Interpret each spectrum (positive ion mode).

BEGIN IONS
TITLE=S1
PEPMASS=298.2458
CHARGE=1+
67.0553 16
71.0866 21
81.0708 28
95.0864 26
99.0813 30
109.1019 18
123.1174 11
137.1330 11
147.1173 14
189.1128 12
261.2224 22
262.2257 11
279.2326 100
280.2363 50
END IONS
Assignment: Small ions: 95.0864 C7H11+. Retention time: 84 s.

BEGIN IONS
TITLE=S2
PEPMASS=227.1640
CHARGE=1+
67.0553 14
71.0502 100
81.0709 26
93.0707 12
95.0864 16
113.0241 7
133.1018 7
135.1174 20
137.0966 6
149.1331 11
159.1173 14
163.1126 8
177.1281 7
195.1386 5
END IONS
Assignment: Small ions: 149.1331 C11H17+, 137.0966 C9H13O+, 135.1174 C10H15+, 113.0241 C5H5O3+, 95.0864 C7H11+, 93.0707 C7H9+. Retention time: 84 s.

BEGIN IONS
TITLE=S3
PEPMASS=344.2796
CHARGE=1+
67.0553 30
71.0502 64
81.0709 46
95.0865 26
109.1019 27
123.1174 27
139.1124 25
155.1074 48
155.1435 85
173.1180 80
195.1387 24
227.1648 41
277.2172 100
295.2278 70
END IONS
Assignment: Small ions: 173.1180 C9H17O3+, 155.1435 C10H19O+, 155.1074 C9H15O2+, 139.1124 C9H15O+, 123.1174 C9H15+, 109.1019 C8H13+, 95.0865 C7H11+. Retention time: 84 s.

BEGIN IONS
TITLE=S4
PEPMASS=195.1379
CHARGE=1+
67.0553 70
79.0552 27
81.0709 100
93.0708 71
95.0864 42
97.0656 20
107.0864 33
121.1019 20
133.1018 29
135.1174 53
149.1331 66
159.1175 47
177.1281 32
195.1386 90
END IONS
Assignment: Small ions: 149.1331 C11H17+, 135.1174 C10H15+, 133.1018 C10H13+, 121.1019 C9H13+, 107.0864 C8H11+, 97.0656 C6H9O+, 95.0864 C7H11+, 93.0708 C7H9+. Retention time: 85 s.

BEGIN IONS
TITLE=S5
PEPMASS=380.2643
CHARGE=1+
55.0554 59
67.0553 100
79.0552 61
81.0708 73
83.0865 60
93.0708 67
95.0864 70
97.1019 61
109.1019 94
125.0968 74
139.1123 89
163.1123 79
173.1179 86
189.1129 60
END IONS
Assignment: Small ions: 173.1179 C9H17O3+, 163.1123 C11H15O+, 139.1123 C9H15O+, 125.0968 C8H13O+, 109.1019 C8H13+, 97.1019 C7H13+, 95.0864 C7H11+, 93.0708 C7H9+, 83.0865 C6H11+. Retention time: 85 s.

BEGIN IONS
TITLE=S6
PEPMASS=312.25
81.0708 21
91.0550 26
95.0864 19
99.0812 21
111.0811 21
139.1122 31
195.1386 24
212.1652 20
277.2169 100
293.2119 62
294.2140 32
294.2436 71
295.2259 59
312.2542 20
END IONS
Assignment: Small ions: 111.0811 C7H11O+, 99.0812 C6H11O+, 95.0864 C7H11+, 91.0550 C7H7+, 81.0708 C6H9+. Commonly read as 91.0550 (benzyl or tropylium), though other structures fit. Retention time: 86 s.

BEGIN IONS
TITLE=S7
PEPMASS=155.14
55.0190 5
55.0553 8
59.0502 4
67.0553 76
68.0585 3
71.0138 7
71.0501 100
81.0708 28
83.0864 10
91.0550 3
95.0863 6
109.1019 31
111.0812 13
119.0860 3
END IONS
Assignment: Unknown. Retention time: 86 s.

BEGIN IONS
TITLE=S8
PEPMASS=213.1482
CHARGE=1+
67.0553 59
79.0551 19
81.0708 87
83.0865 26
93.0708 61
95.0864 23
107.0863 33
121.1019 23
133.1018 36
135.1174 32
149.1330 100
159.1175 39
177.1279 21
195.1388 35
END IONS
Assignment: Small ions: 149.1330 C11H17+, 135.1174 C10H15+, 121.1019 C9H13+, 107.0863 C8H11+, 95.0864 C7H11+, 93.0708 C7H9+, 83.0865 C6H11+, 79.0551 C6H7+. Retention time: 88 s.

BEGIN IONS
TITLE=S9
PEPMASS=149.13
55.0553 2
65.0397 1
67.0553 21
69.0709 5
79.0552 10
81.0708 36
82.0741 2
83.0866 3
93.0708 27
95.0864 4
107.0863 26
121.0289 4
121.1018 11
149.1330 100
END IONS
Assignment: No annotation. Retention time: 89 s.

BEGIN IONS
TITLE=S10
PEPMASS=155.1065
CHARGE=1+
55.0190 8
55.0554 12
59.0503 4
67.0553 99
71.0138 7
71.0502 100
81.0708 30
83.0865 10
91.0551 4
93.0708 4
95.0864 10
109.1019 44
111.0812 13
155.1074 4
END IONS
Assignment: Small ions: 111.0812 C7H11O+, 109.1019 C8H13+, 95.0864 C7H11+. Retention time: 89 s.

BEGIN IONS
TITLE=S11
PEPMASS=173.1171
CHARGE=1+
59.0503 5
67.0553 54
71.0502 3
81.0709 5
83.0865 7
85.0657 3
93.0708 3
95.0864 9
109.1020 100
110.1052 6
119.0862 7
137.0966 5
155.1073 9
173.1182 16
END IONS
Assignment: Small ions: 155.1073 C9H15O2+, 109.1020 C8H13+, 95.0864 C7H11+. Retention time: 90 s.

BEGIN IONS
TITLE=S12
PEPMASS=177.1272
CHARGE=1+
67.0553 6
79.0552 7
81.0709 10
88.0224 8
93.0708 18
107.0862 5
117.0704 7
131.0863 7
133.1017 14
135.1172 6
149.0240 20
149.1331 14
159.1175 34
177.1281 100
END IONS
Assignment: Small ions: 159.1175 C12H15+, 149.1331 C11H17+, 135.1172 C10H15+, 133.1017 C10H13+, 131.0863 C10H11+, 117.0704 C9H9+, 107.0862 C8H11+, 93.0708 C7H9+. Retention time: 90 s.

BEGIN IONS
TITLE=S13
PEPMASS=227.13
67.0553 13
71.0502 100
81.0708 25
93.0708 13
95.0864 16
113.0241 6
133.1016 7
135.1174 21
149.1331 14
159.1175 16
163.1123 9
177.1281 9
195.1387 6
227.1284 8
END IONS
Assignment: Small ions: 163.1123 C11H15O+, 159.1175 C12H15+, 149.1331 C11H17+, 135.1174 C10H15+, 133.1016 C10H13+, 113.0241 C5H5O3+, 95.0864 C7H11+, 93.0708 C7H9+. Retention time: 91 s.

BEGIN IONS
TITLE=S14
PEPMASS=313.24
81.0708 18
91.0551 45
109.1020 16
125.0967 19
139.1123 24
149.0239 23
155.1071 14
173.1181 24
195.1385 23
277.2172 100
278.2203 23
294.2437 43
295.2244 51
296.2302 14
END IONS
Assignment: Small ions: 173.1181 C9H17O3+, 109.1020 C8H13+, 91.0551 C7H7+. Commonly read as 91.0551 (benzyl or tropylium), though other structures fit. Retention time: 91 s.

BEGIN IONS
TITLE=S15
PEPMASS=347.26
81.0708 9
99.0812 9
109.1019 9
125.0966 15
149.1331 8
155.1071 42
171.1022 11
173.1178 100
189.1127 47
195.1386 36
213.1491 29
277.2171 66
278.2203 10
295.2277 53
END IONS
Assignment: Small ions: 173.1178 C9H17O3+, 171.1022 C9H15O3+, 155.1071 C9H15O2+, 149.1331 C11H17+, 125.0966 C8H13O+, 109.1019 C8H13+, 99.0812 C6H11O+, 81.0708 C6H9+. Retention time: 92 s.

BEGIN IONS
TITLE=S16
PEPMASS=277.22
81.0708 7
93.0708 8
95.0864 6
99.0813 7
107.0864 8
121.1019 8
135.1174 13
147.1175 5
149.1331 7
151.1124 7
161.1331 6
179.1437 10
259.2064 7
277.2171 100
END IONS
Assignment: Not annotated. Retention time: 93 s.

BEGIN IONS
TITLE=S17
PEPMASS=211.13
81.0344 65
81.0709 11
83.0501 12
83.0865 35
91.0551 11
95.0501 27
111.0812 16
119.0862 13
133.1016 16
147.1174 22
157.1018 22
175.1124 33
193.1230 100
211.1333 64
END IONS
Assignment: Unknown. Retention time: 93 s.

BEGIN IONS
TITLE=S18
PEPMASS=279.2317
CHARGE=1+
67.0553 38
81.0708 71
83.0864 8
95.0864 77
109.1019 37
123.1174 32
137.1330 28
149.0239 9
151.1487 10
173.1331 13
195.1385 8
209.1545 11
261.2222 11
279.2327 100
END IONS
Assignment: Small ions: 151.1487 C11H19+, 137.1330 C10H17+, 123.1174 C9H15+, 109.1019 C8H13+, 95.0864 C7H11+, 83.0864 C6H11+, 81.0708 C6H9+. Retention time: 93 s.

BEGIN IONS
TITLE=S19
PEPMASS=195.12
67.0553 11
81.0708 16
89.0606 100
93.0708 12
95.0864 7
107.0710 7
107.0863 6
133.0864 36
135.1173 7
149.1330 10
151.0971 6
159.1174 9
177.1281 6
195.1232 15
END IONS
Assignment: Small ions: 151.0971 C6H15O4+, 149.1330 C11H17+, 135.1173 C10H15+, 107.0863 C8H11+, 95.0864 C7H11+, 93.0708 C7H9+, 81.0708 C6H9+. Retention time: 94 s.

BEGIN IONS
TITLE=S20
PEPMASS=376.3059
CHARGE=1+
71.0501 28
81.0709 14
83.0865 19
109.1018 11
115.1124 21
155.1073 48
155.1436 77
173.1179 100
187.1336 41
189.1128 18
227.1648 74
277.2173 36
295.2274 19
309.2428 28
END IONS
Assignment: Small ions: 173.1179 C9H17O3+, 155.1436 C10H19O+, 155.1073 C9H15O2+, 115.1124 C7H15O+, 109.1018 C8H13+. Retention time: 98 s.

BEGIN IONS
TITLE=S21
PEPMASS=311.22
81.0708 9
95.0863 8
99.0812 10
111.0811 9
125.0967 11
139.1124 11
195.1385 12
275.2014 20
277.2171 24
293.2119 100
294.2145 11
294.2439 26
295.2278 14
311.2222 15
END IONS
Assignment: Small ions: 111.0811 C7H11O+, 99.0812 C6H11O+, 95.0863 C7H11+. Retention time: 99 s.

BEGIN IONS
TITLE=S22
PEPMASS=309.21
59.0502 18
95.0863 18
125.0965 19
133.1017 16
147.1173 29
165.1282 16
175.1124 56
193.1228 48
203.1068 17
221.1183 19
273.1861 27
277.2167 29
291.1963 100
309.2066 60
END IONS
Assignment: Small ions: 147.1173 C11H15+, 133.1017 C10H13+, 95.0863 C7H11+. Retention time: 102 s.

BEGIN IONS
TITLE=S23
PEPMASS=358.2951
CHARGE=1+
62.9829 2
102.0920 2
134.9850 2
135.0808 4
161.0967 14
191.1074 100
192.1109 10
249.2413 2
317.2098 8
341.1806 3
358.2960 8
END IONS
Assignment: Unassigned. Retention time: 102 s.

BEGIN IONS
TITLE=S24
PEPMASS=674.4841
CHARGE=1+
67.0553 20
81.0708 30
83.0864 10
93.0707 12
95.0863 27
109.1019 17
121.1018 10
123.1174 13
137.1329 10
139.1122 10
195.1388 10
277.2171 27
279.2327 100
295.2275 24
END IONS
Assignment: Small ions: 139.1122 C9H15O+, 137.1329 C10H17+, 123.1174 C9H15+, 121.1018 C9H13+, 109.1019 C8H13+, 95.0863 C7H11+, 93.0707 C7H9+, 83.0864 C6H11+. Retention time: 103 s.

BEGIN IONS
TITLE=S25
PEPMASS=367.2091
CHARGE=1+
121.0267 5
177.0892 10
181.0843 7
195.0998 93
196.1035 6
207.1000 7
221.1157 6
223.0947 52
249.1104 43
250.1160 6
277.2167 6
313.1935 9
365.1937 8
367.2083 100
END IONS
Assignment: Unknown. Retention time: 104 s.

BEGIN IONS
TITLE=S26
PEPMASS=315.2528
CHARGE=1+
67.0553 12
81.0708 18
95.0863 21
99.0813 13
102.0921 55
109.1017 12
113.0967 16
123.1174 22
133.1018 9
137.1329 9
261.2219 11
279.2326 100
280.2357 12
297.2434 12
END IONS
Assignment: Small ions: 137.1329 C10H17+, 123.1174 C9H15+, 113.0967 C7H13O+, 109.1017 C8H13+, 102.0921 C5H12NO+, 99.0813 C6H11O+, 95.0863 C7H11+. Retention time: 105 s.

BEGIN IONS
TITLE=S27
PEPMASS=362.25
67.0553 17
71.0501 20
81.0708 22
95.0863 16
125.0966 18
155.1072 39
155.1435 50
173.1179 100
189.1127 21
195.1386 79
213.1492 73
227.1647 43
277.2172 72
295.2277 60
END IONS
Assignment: Small ions: 155.1435 C10H19O+, 155.1072 C9H15O2+, 125.0966 C8H13O+, 95.0863 C7H11+, 81.0708 C6H9+. Retention time: 105 s.

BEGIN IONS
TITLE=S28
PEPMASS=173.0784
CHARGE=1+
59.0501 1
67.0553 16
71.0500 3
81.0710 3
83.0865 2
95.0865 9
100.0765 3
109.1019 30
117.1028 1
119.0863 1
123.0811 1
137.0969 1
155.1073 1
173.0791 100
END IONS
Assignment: Small ions: 100.0765 C5H10NO+. Retention time: 107 s.

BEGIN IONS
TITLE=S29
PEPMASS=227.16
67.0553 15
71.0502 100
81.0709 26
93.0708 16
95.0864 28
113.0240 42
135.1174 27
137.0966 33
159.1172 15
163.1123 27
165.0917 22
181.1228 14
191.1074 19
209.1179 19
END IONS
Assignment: Small ions: 135.1174 C10H15+, 95.0864 C7H11+, 93.0708 C7H9+. Retention time: 108 s.

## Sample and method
MS platform: Q Exactive
Preparation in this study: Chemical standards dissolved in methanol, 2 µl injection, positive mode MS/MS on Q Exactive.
This injection: method: positive mode MS/MS, Q Exactive, 2 µl injection; extract: methanol; material: chemical standards of root exudate compounds; run type: standard
Title: Library of exudate compounds
